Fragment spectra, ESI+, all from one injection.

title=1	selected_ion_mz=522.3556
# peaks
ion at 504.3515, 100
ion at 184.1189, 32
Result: Best ion formula, uncertain: C26H53NO7P+. A better scan would help confirm this. RT = 5430 s Collision energy 35.

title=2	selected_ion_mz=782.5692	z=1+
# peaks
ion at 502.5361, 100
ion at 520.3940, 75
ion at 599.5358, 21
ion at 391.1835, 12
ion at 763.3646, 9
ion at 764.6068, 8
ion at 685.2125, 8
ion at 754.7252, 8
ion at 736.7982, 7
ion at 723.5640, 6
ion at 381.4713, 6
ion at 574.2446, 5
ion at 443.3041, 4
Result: Probably PC 36:4, C44H80NO8P, as [M+H]+. RT = 5418 s Collision energy 35.
Annotated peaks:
- 502.5361 C35H68N+

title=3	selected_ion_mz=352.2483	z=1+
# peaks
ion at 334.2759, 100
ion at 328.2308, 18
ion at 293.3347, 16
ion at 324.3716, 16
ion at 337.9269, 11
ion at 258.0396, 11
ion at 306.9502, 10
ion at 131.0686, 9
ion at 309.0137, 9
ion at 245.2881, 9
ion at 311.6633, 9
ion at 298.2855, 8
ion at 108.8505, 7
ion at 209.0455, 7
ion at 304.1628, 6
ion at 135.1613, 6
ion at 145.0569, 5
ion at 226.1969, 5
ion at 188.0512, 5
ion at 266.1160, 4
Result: Best ion formula, uncertain: C20H34NO4+. Much of the strong signal is not assigned to this ion. RT = 5438 s Collision energy 35.

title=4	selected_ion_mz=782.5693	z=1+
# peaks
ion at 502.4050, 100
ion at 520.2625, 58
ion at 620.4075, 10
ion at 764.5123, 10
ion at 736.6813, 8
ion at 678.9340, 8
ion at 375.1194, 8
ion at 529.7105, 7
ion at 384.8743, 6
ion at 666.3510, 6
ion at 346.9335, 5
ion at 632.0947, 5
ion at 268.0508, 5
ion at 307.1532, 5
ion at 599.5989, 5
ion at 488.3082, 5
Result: Best ion formula, uncertain: C44H81NO8P+. A better scan would help confirm this. RT = 5422 s Collision energy 35.

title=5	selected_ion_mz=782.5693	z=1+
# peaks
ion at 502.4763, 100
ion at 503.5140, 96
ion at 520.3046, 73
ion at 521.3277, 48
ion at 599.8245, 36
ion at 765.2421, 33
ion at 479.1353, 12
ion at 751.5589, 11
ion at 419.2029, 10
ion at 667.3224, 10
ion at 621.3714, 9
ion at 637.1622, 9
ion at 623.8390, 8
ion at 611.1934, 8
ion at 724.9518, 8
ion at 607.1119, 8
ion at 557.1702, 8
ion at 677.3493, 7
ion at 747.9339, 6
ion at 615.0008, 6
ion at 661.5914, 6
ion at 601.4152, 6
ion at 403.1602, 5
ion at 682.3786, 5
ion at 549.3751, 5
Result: Probably PC 36:4, C44H80NO8P, as [M+H]+. RT = 5415 s Collision energy 35.
Annotated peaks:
- 521.3277 C29H48NO5P+•
- 520.3046 C25H47NO8P+

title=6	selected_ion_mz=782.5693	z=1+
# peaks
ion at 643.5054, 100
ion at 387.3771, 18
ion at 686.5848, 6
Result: Best ion formula, uncertain: C44H81NO8P+. Likely class: Glycerophospholipids. RT = 5422 s Collision energy 35.
Annotated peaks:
- 643.5054 C37H72O6P+

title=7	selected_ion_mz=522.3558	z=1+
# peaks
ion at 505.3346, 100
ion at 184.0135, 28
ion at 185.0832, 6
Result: Best ion formula, uncertain: C26H53NO7P+. A better scan would help confirm this. RT = 5408 s Collision energy 35.

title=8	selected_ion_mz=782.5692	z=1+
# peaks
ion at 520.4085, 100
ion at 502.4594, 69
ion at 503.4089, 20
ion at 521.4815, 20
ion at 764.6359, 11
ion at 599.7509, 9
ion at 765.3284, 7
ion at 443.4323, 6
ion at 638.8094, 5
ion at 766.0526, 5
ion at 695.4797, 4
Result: Best ion formula, uncertain: C44H81NO8P+. A better scan would help confirm this. RT = 5419 s Collision energy 35.

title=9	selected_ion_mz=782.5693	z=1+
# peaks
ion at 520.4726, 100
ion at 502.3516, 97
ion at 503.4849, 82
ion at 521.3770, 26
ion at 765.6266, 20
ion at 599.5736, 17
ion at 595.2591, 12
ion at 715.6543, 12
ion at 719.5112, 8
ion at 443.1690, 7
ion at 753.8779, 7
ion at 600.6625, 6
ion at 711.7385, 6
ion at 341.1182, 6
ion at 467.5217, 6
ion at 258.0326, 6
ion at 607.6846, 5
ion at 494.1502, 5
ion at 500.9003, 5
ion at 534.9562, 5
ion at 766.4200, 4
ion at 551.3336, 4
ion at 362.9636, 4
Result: Tentatively the lipid PC 36:4 (C44H80NO8P, [M+H]+). RT = 5422 s Collision energy 35.
Annotated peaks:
- 599.5736 C41H75O2+
- 521.3770 C31H54O4P+
- 520.4726 C33H62NO3+
- 258.0326 C13H9NO3P+

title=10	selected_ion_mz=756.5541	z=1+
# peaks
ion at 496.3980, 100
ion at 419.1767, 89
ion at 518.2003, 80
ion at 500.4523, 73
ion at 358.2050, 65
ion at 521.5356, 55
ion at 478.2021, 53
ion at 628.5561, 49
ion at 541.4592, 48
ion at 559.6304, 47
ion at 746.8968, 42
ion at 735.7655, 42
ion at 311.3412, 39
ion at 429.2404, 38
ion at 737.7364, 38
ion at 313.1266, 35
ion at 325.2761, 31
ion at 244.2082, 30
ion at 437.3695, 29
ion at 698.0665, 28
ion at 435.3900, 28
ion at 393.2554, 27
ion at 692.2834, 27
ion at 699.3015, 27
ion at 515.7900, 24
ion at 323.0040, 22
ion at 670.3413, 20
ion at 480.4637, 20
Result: Tentatively the lipid PC 34:3 (C42H78NO8P, [M+H]+). RT = 5425 s Collision energy 35.

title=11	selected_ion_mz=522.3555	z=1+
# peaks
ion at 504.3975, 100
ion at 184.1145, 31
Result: Best ion formula, uncertain: C26H53NO7P+. A better scan would help confirm this. Much of the strong signal is not assigned to this ion. RT = 5425 s Collision energy 35.

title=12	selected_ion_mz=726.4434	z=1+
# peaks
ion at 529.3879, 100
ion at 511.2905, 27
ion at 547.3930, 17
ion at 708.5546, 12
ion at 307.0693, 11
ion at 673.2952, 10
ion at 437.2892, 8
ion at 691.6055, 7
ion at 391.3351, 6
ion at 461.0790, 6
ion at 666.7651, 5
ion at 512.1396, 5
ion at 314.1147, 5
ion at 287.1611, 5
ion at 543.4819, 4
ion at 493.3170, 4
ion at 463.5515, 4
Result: Best ion formula, uncertain: C38H64NO12+. Another ion of the same compound would help confirm this. RT = 5435 s Collision energy 35.
Annotated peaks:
- 529.3879 C33H53O5+
- 511.2905 C27H43O9+
- 493.3170 C28H45O7+
- 437.2892 C25H41O6+
- 391.3351 C29H43+
- 307.0693 C14H13NO7+•

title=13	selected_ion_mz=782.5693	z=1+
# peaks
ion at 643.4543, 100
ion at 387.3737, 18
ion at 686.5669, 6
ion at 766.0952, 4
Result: Probably PC 36:4, C44H80NO8P, as [M+H]+. RT = 5416 s Collision energy 35.
Annotated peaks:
- 643.4543 C35H66NO7P+•

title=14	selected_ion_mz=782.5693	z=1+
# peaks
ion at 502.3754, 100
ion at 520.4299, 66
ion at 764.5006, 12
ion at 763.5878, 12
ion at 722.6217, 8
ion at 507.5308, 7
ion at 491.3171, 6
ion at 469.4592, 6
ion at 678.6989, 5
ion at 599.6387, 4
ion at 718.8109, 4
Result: Best ion formula, uncertain: C44H81NO8P+. RT = 5415 s Collision energy 35.

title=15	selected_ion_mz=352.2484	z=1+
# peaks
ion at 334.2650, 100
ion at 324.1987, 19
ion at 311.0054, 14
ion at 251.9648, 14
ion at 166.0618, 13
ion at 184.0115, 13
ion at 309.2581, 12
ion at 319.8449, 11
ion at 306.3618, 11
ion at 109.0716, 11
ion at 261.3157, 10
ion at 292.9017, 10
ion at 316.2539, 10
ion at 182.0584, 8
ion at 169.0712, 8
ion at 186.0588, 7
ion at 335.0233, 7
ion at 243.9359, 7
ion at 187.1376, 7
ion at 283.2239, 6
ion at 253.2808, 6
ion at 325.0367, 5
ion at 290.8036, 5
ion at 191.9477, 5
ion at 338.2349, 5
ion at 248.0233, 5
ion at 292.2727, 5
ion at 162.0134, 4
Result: Best ion formula, uncertain: C20H34NO4+. A better scan would help confirm this. Much of the strong signal is not assigned to this ion. RT = 5436 s Collision energy 35.

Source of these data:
Listed for the study as a whole: Petroselinum crispum, blank sample
Mass spectrometer: LTQ-FT (Thermo Fisher Scientific)
Sample metadata: cultivar: Paramount; treatment: greenhouse grown, 34S labeled; tissue: shoot; organism: Petroselinum crispum
Dataset: LC-MS analysis of parsley
